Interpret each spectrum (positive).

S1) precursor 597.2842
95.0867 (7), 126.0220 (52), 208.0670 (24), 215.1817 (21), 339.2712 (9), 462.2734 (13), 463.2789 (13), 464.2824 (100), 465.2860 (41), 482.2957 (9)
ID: [M+NH4]+ of C26H45NO9S2; best candidate, uncertain: Taurochenodeoxycholic acid 3-sulfate, CC(CCC(=O)NCCS(=O)(=O)O)C1CCC2C3C(O)CC4CC(OS(=O)(=O)O)CCC4(C)C3CCC12C. Observed at 3.7 min.
Peak assignments: 482.2957 C23H48NO5S2+ loss of C3HNO4 | 464.2824 C22H42NO9+ loss of C4H7NS2 | 463.2789 C25H39N2O6+ loss of CH10O3S2 | 339.2712 C21H39OS+ | 215.1817 C13H27S+ | 208.0670 C10H12N2OS+• | 126.0220 C2H8NO3S+ | 95.0867 C7H11+
Structure candidates for C26H45NO9S2 [M+NH4]+, most likely first: Taurochenodeoxycholic acid 3-sulfate, CC(CCC(=O)NCCS(=O)(=O)O)C1CCC2C3C(O)CC4CC(OS(=O)(=O)O)CCC4(C)C3CCC12C, p=0.60 | taurodeoxycholic acid 3-sulfate, CC(CCC(=O)NCCS(=O)(=O)O)C1CCC2C3CCC4CC(OS(=O)(=O)O)CCC4(C)C3CC(O)C12C, p=0.05 | Taurochenodeoxycholic acid 7-sulfate, CC(CCC(=O)NCCS(=O)(=O)O)C1CCC2C3C(OS(=O)(=O)O)CC4CC(O)CCC4(C)C3CCC12C, p=0.03 | other, p=0.32

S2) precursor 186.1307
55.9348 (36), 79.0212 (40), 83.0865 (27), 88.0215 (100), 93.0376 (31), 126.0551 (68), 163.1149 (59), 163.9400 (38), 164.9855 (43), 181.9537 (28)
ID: Tentative composition C10H20NS+. Much of the strong signal is not assigned to this ion. Observed at 3.7 min.

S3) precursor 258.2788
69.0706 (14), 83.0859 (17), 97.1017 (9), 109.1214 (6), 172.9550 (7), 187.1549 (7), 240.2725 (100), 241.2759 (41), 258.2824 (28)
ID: Unknown. Observed at 4.2 min.

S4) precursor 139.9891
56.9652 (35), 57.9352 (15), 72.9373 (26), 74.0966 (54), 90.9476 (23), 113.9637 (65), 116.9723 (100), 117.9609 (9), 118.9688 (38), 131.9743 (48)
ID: Reads as inorganic or metal-containing ion. Observed at 4.2 min.

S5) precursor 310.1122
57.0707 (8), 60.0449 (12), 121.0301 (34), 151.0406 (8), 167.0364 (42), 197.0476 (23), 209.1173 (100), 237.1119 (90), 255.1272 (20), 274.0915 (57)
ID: Ion C11H20NO9+, likely [M+H]+ of C11H19NO9; structure open. Much of the strong signal is not assigned to this ion. Observed at 4.6 min.

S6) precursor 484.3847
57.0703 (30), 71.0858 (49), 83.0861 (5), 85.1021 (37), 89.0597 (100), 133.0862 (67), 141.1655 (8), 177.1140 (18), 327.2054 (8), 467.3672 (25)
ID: Tentatively CCCCCCCCCCOCCOCCOCCOCCOCCOCCOCCO or a related isomer (C24H50O8, [M+NH4]+). Class: Organooxygen compounds. Observed at 5.1 min.
Peak assignments: 177.1140 C11H15NO+• | 133.0862 C6H13O3+ | 89.0597 C4H9O2+ | 85.1021 C6H13+ | 83.0861 C6H11+ | 71.0858 C5H11+ | 57.0703 C4H9+
Structure candidates for C24H50O8 [M+NH4]+, most likely first: CCCCCCCCCCOCCOCCOCCOCCOCCOCCOCCO, p=0.65 | other, p=0.35

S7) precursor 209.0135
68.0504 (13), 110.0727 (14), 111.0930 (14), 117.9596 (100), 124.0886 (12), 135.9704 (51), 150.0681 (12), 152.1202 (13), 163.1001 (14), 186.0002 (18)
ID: Not annotated. Observed at 5.7 min.

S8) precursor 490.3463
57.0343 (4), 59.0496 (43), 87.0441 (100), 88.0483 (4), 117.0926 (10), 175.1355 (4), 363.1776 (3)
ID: Small ions: 87.0441 C4H7O2+, 59.0496 C3H7O+. Observed at 5.7 min.

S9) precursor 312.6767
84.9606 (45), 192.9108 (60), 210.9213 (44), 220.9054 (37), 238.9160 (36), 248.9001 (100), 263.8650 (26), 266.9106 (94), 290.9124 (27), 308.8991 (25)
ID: Reads as inorganic or metal-containing ion. Observed at 7.8 min.

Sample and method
MS platform: Q-Exactive
Run details: run type: blank
Title: Mouse Fecal Metabolites
Tags: Mouse, Fecal, Feces
